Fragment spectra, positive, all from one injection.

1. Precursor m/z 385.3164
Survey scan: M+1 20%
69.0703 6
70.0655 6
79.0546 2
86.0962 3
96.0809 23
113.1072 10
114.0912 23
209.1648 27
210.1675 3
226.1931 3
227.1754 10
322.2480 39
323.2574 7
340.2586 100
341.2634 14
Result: Losses from the precursor: C2H7N to 340.2586. By mass alone: 114.0912 C6H12NO+, 113.1072 C6H13N2+, 96.0809 C6H10N+, 70.0655 C4H8N+, 69.0703 C5H9+. No confident formula. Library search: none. RT = 3.5 min CE 40.

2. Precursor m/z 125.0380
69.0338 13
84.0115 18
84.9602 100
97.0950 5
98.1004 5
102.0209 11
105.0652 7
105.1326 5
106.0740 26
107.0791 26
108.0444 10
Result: No confident formula. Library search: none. The spectrum may be mixed. RT = 3.5 min CE 40.

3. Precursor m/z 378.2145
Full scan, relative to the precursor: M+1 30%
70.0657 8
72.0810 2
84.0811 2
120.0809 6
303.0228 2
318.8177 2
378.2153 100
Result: Likely O=C1CCCCCNC(=O)CCCCCNC(=O)CCCCCN1 (C18H33N3O3, [M+K]+). Class: Lactams. This ion alone may not settle the call. (p = 0.70). RT = 3.5 min CE 40.
Peak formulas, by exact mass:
  378.2153 C18H33KN3O3+ precursor
  120.0809 C8H10N+
  84.0811 C5H10N+
  72.0810 C4H10N+
  70.0657 C4H8N+

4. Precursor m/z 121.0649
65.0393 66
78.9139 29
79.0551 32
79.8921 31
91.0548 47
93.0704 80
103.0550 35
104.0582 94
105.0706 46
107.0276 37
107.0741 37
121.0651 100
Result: Ion formula C8H9O+; adduct and structure open. The spectrum may be mixed. RT = 3.6 min CE 40.

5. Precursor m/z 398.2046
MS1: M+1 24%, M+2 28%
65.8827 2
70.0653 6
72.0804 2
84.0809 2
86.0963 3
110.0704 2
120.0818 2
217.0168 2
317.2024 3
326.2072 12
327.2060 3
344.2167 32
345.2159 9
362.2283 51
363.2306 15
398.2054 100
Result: Losses from the precursor: HCl to 362.2283. By mass alone: 86.0963 C5H12N+, 70.0653 C4H8N+. No confident formula. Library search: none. RT = 3.6 min CE 40.

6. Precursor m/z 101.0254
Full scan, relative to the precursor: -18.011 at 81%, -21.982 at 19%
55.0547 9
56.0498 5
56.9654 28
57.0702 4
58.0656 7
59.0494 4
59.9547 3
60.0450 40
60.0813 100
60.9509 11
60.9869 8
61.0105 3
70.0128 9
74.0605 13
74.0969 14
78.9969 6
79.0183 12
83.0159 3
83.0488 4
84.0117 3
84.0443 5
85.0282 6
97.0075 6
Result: No confident formula. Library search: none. RT = 3.5 min CE 40.

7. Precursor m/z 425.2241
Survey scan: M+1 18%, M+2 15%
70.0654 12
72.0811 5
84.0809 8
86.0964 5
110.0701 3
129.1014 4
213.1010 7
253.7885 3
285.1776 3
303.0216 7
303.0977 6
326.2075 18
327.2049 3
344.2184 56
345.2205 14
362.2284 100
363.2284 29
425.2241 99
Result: By mass alone: 86.0964 C5H12N+, 84.0809 C5H10N+, 72.0811 C4H10N+, 70.0654 C4H8N+. No confident formula. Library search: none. RT = 3.5 min CE 40.

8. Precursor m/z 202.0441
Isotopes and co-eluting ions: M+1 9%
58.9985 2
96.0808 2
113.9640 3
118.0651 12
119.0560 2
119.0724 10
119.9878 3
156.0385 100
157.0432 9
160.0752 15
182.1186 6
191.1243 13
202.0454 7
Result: Ion formula C9H11ClNO2+; adduct and structure open. The selected precursor is its M+2 isotope peak. RT = 3.5 min CE 40.

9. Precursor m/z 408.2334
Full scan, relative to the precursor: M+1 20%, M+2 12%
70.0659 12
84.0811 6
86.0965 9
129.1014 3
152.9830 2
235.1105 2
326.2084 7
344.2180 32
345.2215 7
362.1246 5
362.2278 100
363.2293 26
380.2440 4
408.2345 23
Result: Losses from the precursor: CH2O2 to 362.2278, CH2O2 + H2O to 344.2180. By mass alone: 86.0965 C5H12N+, 84.0811 C5H10N+. Tentative formulas, best first: C17H34N3O8+, score 0.30. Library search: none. RT = 3.5 min CE 40.

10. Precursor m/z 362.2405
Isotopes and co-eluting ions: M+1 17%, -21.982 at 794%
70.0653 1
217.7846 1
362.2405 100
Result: Likely O=C1CCCCCNC(=O)CCCCCNC(=O)CCCCCN1 (C18H33N3O3, [M+Na]+). Class: Lactams. This ion alone may not settle the call. (p = 0.70). RT = 3.6 min CE 40.
Peak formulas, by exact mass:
  362.2405 C18H33N3NaO3+ precursor
  70.0653 C4H8N+

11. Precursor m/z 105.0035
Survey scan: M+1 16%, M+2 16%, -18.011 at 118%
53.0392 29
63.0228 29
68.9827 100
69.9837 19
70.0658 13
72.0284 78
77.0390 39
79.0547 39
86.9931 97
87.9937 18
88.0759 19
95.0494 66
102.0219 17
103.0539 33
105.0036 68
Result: Losses from the precursor: H2O to 86.9931, 2 H2O to 68.9827. No confident formula. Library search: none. RT = 3.4 min CE 40.

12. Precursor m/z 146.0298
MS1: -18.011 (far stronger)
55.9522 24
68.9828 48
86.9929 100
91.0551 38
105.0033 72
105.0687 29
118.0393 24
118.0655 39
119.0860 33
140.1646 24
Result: Likely magnesium adduct ion: MgC3H8NO4+. (p = 0.61). RT = 3.6 min CE 40.

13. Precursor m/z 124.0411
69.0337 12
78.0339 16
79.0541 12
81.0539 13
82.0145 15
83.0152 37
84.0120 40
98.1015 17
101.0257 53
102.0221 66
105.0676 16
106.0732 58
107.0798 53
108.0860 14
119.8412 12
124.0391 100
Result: By mass alone: 78.0339 C5H4N+, 69.0337 C4H5O+. No confident formula. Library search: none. RT = 3.5 min CE 40.

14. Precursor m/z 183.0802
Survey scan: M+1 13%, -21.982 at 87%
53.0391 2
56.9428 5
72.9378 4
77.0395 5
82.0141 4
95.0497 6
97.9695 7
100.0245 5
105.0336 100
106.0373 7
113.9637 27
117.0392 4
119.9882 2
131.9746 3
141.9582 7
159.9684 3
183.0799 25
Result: Likely Benzophenone, O=C(c1ccccc1)c1ccccc1 (C13H10O, [M+H]+). Class: Benzene and substituted derivatives. (p = 0.82). RT = 3.6 min CE 40.
Peak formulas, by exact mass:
  183.0799 C13H11O+ precursor
  105.0336 C7H5O+ benzoyl
  95.0497 C6H7O+ loss of C7H4
  77.0395 C6H5+ phenyl
Chance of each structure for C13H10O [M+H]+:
  Benzophenone, O=C(c1ccccc1)c1ccccc1: 82%
  other: 18%

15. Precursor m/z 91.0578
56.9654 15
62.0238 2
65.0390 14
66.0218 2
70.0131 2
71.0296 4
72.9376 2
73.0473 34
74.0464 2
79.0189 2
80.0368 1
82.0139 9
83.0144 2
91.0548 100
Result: Losses from the precursor: H2O to 73.0473. No confident formula. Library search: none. The spectrum may be mixed. RT = 3.5 min CE 40.

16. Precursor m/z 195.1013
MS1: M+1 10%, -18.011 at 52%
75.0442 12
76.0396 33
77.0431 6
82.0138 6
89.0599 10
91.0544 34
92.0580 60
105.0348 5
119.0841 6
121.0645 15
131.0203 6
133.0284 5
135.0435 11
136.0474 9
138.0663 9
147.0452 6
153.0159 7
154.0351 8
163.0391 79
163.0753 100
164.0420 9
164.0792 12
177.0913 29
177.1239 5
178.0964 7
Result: Ion C11H15O3+, likely [M+H]+ of C11H14O3; structure open. (p = 0.82). RT = 3.4 min CE 40.
Peak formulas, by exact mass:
  177.0913 C11H13O2+ loss of H2O
  163.0753 C10H11O2+ loss of CH4O
  135.0435 C8H7O2+ loss of C3H8O
  133.0284 C8H5O2+ loss of C3H10O
  121.0645 C8H9O+ loss of C3H6O2
  91.0544 C7H7+ loss of C4H8O3
  75.0442 C3H7O2+ loss of C8H8O
Chance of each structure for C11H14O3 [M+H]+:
  3,3-dimethoxy-1-phenylpropan-1-one, COC(CC(=O)c1ccccc1)OC: 11%
  1-[3-(dimethoxymethyl)phenyl]ethanone, COC(OC)c1cccc(C(C)=O)c1: 5%
  1-[4-(dimethoxymethyl)phenyl]ethanone, COC(OC)c1ccc(C(C)=O)cc1: 3%
  other: 81%

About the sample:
Organism: Homo sapiens
Instrument: Thermo Q Exactive HF-X Orbitrap
Genotype: ESRP1 knockdown (shRNA)
Method: positive ion mode
Material: gastric cancer cells
Strain: SNU-668 Erastin-resistant
Sample metadata: chromatography: Reversed phase; ACQUITY UPLC HSS T3 (100 x 2.1 mm, 1.8 µm); treatment: Knockout
Data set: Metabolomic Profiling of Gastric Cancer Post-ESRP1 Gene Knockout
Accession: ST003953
